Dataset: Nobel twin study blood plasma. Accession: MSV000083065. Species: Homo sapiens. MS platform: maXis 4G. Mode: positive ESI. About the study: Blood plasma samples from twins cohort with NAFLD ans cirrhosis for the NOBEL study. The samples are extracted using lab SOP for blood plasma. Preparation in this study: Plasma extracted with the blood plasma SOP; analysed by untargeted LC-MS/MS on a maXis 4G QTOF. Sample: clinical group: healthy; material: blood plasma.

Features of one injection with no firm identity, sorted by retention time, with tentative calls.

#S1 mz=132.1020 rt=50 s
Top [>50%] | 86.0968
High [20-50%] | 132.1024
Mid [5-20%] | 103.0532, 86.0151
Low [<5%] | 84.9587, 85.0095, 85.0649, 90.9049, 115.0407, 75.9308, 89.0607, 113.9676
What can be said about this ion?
Losses from the precursor: CH2O2 to 86.0968. Tentatively Leucine, CC(C)CC(N)C(=O)O or a related isomer (C6H13NO2, [M+H]+). Likely class: Carboxylic acids and derivatives. A better scan would help confirm this.
Possible structures for C6H13NO2 [M+H]+ (probability): Leucine, CC(C)CC(N)C(=O)O: 56%; Isoleucine, CCC(C)C(N)C(=O)O: 5%; not listed: 39%

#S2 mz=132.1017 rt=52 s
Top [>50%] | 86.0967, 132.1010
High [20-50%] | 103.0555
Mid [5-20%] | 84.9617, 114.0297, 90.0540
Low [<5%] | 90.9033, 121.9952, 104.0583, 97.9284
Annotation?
Losses from the precursor: CH2O2 to 86.0967. Fragment formulas: 90.0540 C3H8NO2+, 86.0967 C5H12N+. Tentatively Leucine, CC(C)CC(N)C(=O)O or a related isomer (C6H13NO2, [M+H]+). Likely class: Carboxylic acids and derivatives.
Possible structures for C6H13NO2 [M+H]+ (probability): Leucine, CC(C)CC(N)C(=O)O: 59%; Isoleucine, CCC(C)C(N)C(=O)O: 5%; not listed: 36%

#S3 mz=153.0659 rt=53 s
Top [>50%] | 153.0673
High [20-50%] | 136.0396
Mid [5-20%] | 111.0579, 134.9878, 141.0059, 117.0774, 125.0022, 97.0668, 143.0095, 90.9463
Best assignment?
Losses from the precursor: NH3 to 136.0396. Candidate ion formulas, none certain: C7H9N2O2+ (21% of fragment height). If right, neutral C7H8N2O2, [M+H]+. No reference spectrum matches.

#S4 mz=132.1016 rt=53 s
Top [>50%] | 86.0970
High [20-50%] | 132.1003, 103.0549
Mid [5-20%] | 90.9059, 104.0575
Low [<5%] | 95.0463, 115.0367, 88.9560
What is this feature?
Losses from the precursor: CH2O2 to 86.0970. Tentatively Leucine, CC(C)CC(N)C(=O)O or a related isomer (C6H13NO2, [M+H]+). Likely class: Carboxylic acids and derivatives. A better scan would help confirm this.
Possible structures for C6H13NO2 [M+H]+ (probability): Leucine, CC(C)CC(N)C(=O)O: 56%; Isoleucine, CCC(C)C(N)C(=O)O: 5%; not listed: 39%

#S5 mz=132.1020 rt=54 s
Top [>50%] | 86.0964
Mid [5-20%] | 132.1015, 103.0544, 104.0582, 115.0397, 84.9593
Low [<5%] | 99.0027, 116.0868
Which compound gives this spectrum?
Losses from the precursor: CH2O2 to 86.0964. Tentatively Leucine, CC(C)CC(N)C(=O)O or a related isomer (C6H13NO2, [M+H]+).
Possible structures for C6H13NO2 [M+H]+ (probability): Leucine, CC(C)CC(N)C(=O)O: 60%; Isoleucine, CCC(C)C(N)C(=O)O: 5%; not listed: 35%

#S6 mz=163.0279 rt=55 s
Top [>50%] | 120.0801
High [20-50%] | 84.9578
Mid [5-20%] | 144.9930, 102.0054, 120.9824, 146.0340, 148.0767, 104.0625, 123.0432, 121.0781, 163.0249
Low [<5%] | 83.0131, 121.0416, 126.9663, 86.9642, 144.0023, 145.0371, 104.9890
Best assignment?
Likely inorganic or metal-containing ion. A better scan would help confirm this.

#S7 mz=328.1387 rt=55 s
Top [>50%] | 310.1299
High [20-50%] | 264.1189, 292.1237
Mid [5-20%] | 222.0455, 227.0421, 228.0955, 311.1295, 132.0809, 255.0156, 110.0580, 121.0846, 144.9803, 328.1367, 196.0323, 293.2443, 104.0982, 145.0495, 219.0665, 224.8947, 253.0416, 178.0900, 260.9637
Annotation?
Peaks explained: 145.0495 C6H9O4+, 132.0809 C9H10N+. Tentative composition C15H22NO7+.

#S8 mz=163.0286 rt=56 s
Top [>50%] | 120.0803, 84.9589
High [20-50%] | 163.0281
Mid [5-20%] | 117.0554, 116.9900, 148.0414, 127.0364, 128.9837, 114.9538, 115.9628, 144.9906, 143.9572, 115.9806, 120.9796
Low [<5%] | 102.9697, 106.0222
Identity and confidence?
Likely inorganic or metal-containing ion. A better scan would help confirm this.

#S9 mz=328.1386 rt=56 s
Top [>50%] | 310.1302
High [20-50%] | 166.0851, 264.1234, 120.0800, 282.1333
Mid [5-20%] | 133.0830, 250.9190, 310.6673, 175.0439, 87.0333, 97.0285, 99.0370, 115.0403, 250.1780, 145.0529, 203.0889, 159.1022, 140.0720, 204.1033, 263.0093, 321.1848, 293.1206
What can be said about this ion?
Losses from the precursor: CH2O2 to 282.1333, CH2O2 + H2O to 264.1234, C6H10O5 to 166.0851. Ion formula C15H22NO7+; adduct and structure open.

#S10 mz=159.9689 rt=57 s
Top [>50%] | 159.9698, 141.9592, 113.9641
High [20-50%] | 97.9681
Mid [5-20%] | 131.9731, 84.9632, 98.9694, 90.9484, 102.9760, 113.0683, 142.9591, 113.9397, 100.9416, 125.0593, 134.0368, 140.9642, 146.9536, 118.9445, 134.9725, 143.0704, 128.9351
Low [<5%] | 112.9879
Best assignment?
Likely inorganic or metal-containing ion.

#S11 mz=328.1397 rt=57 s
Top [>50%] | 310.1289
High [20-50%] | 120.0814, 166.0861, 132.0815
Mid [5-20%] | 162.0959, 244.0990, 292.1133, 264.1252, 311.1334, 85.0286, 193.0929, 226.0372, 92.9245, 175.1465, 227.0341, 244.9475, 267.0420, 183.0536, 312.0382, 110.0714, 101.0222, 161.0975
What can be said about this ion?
Losses from the precursor: H2O to 310.1289, C6H10O5 to 166.0861. Assigned ions: 310.1289 C15H20NO6+, 120.0814 C8H10N+. Tentative composition C15H22NO7+.

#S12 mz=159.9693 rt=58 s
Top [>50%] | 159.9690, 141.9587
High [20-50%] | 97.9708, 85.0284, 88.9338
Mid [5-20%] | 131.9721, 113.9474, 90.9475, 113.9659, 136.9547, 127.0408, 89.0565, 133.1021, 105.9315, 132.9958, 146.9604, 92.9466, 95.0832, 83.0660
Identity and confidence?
Likely inorganic or metal-containing ion.

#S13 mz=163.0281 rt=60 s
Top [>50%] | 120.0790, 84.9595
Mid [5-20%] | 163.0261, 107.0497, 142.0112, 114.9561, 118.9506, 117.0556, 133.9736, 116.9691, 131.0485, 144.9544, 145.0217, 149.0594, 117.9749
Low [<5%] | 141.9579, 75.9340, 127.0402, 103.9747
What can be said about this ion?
Likely inorganic or metal-containing ion. A better scan would help confirm this.

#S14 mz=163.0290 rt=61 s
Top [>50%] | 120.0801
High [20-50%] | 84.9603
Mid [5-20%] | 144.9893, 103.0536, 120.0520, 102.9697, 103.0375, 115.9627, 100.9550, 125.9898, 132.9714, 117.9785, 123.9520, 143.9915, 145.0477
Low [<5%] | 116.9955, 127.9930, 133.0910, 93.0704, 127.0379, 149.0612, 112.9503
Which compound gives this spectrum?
Likely inorganic or metal-containing ion. A better scan would help confirm this.

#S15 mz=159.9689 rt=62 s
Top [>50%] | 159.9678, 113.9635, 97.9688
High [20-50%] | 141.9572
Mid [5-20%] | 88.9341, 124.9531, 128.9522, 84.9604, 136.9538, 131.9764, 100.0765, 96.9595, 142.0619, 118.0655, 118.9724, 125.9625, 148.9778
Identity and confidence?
Likely inorganic or metal-containing ion.

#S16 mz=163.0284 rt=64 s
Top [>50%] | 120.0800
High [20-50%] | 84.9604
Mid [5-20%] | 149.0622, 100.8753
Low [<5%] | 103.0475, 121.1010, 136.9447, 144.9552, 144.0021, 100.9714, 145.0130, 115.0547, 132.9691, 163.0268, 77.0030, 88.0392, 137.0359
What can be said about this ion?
Likely inorganic or metal-containing ion. A better scan would help confirm this.

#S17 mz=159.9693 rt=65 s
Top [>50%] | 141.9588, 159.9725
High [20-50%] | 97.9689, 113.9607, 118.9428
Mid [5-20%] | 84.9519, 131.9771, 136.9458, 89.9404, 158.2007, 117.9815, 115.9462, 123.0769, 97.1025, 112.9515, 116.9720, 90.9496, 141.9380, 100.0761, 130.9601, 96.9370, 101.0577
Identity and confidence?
Likely inorganic or metal-containing ion.

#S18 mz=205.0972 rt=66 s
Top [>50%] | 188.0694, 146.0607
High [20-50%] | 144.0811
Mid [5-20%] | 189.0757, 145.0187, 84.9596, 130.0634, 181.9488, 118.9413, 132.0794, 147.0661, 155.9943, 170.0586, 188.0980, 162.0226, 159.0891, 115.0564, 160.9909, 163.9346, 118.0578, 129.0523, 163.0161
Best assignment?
Losses from the precursor: NH3 to 188.0694. Likely formula C11H12N2O2 ([M+H]+, ion C11H13N2O2+).
Possible structures for C11H12N2O2 [M+H]+ (probability): Tryptophan, NC(Cc1c[nH]c2ccccc12)C(=O)O: 22%; 2-(1H-indol-3-ylmethylamino)acetic acid, O=C(O)CNCc1c[nH]c2ccccc12: 13%; not listed: 65%

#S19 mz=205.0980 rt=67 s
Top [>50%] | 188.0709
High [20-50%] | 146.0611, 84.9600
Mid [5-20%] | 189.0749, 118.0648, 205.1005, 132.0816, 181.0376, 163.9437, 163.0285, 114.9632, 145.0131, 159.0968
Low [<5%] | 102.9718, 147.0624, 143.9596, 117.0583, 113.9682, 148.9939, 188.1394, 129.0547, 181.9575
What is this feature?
Losses from the precursor: NH3 to 188.0709. Low-mass fragments fit 118.0648 C8H8N+. Formula: undetermined. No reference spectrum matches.

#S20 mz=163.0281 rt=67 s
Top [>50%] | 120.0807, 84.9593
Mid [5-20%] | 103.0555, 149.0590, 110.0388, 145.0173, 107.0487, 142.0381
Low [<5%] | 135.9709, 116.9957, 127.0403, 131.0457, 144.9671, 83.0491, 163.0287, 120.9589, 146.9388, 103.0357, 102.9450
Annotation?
Likely inorganic or metal-containing ion. A better scan would help confirm this.

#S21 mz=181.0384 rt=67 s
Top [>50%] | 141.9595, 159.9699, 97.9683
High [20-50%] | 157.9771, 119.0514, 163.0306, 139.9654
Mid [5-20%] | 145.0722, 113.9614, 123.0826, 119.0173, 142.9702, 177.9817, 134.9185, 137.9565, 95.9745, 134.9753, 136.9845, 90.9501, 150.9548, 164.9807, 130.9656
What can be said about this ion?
Likely inorganic or metal-containing ion.

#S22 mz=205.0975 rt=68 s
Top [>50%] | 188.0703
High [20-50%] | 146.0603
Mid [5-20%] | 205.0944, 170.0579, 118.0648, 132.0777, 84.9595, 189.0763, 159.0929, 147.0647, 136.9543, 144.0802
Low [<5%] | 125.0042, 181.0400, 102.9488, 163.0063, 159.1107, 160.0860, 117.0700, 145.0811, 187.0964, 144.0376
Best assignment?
Losses from the precursor: NH3 to 188.0703. Likely formula C11H12N2O2 ([M+H]+, ion C11H13N2O2+). A better scan would help confirm this.
Possible structures for C11H12N2O2 [M+H]+ (probability): 2-(1H-indol-3-ylmethylamino)acetic acid, O=C(O)CNCc1c[nH]c2ccccc12: 46%; Tryptophan, NC(Cc1c[nH]c2ccccc12)C(=O)O: 8%; not listed: 46%
